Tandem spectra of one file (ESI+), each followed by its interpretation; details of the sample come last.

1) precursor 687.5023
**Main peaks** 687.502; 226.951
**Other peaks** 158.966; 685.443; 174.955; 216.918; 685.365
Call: Likely inorganic or metal-containing ion. Estimated probability 0.65. Retention time: 522 s.

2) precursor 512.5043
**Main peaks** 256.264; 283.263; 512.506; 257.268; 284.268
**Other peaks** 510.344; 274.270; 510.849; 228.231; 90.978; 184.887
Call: Composition C32H66NO3+; not identified further. This scan alone may not settle the call. Estimated probability 0.96. Retention time: 543 s.
Annotated peaks: 256.264 C16H34NO+ | 283.263 C18H35O2+ | 512.506 precursor

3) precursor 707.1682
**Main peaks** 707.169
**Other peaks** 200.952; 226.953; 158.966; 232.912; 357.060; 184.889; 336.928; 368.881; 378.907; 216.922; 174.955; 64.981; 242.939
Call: Likely siloxane background ion. This scan alone may not settle the call. Estimated probability 0.93. Retention time: 562 s.

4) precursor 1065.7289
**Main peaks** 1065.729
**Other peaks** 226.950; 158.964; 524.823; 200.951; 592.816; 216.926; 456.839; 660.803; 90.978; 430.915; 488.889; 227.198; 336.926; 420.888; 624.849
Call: Ion formula probably C56H105O18+. Another ion of the same compound would help confirm this. Retention time: 568 s.

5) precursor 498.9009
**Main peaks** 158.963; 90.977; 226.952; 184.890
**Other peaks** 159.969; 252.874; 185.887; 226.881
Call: Likely salt cluster ion: C7H3O10F6Na6+. Estimated probability 0.96. Retention time: 550 s.

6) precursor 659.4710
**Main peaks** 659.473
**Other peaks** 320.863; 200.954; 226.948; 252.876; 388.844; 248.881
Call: Ion formula probably C34H68NaO10+. Another ion of the same compound would help confirm this. Retention time: 532 s.

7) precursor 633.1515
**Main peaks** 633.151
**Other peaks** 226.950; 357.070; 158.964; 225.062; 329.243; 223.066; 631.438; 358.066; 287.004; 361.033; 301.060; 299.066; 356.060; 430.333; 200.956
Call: Ion formula probably C33H31Cl2N4O3S+. This scan alone may not settle the call. Estimated probability 0.55. Retention time: 533 s.
Structure candidates for C33H30Cl2N4O3S [M+H]+, most likely first: 0.06 Cc1cc(C)c(C2C(C#N)=C(N)N(c3ccc(Cl)c([N+](=O)[O-])c3)C3=C2C(=O)CC(C)(C)C3)cc1CSc1ccc(Cl)cc1 | 0.03 Cc1cc(CSc2ccc(Cl)cc2)c(C)c(C2C(C#N)=C(N)N(c3cc([N+](=O)[O-])ccc3Cl)C3=C2C(=O)CC(C)(C)C3)c1 | 0.03 Cc1cc(C)c(C2C(C#N)=C(N)N(c3cc([N+](=O)[O-])ccc3Cl)C3=C2C(=O)CC(C)(C)C3)cc1CSc1ccc(Cl)cc1 | 0.88 not listed
Annotated peaks: 158.964 C6H3Cl2N+• | 358.066 C19H17ClNO2S+ | 361.033 C18H15Cl2N2S+ | 633.151 precursor

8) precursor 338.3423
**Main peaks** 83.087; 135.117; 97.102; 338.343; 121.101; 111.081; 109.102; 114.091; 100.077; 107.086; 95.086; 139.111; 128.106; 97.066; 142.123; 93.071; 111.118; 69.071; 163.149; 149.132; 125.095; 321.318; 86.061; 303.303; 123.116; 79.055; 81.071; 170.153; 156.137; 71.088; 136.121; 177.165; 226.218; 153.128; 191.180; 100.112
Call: Composition C22H44NO+; not identified further. Likely class: Fatty Acyls. Estimated probability 1.00. Retention time: 549 s.
Annotated peaks: 79.055 C6H7+ | 86.061 C4H8NO+ | 97.102 C7H13+ | 100.112 C6H14N+ | 107.086 C8H11+ | 109.102 C8H13+ | 111.081 C7H11O+ | 111.118 C8H15+ | 114.091 C6H12NO+ | 121.101 C9H13+ | 123.116 C9H15+ | 125.095 C8H13O+ | 128.106 C7H14NO+ | 135.117 C10H15+ | 139.111 C9H15O+ (loss of C13H29N) | 142.123 C8H16NO+ (loss of C14H28) | 149.132 C11H17+ (loss of C11H27NO) | 153.128 C10H17O+ (loss of C12H27N) | 156.137 C9H18NO+ (loss of C13H26) | 170.153 C10H20NO+ (loss of C12H24) | 303.303 C22H39+ (loss of H2O + NH3) | 338.343 precursor

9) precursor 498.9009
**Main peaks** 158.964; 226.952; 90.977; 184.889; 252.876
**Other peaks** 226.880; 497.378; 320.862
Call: Likely salt cluster ion: C7H3O10F6Na6+. Estimated probability 0.96. Retention time: 576 s.

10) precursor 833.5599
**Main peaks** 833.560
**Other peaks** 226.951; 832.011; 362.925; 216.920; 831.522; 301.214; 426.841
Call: Ion formula probably C42H82NaO14+. Another ion of the same compound would help confirm this. Retention time: 499 s.

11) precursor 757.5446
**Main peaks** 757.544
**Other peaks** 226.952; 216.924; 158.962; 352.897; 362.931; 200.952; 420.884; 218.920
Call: Ion formula probably C40H78NaO11+. Another ion of the same compound would help confirm this. Retention time: 585 s.

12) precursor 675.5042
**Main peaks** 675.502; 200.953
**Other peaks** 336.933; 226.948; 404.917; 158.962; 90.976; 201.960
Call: Likely inorganic or metal-containing ion. Estimated probability 0.80. Retention time: 541 s.

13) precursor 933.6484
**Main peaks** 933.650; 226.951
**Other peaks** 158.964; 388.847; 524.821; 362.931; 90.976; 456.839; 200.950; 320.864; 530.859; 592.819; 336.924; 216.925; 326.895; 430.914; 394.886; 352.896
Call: Ion formula probably C48H94NaO15+. Another ion of the same compound would help confirm this. Retention time: 576 s.

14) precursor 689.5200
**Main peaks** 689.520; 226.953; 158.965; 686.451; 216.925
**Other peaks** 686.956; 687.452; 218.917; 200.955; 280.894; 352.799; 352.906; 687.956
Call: Likely inorganic or metal-containing ion. Estimated probability 0.80. Retention time: 552 s.

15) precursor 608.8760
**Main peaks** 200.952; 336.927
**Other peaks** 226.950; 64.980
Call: Likely inorganic or metal-containing ion. Estimated probability 0.80. Retention time: 566 s.

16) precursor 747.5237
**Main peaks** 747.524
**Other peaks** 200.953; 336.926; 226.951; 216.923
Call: Ion formula probably C38H76NaO12+. This scan alone may not settle the call. Retention time: 528 s.

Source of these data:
Source given for the study: Marine Sediment
MS platform: impact
Study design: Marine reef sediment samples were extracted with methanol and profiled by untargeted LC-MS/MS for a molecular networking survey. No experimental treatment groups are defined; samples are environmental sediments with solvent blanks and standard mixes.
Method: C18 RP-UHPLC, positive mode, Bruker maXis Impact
Material: marine reef sediment
Extract: 50% methanol
Project: SEED Sediment Samples Dec 2018
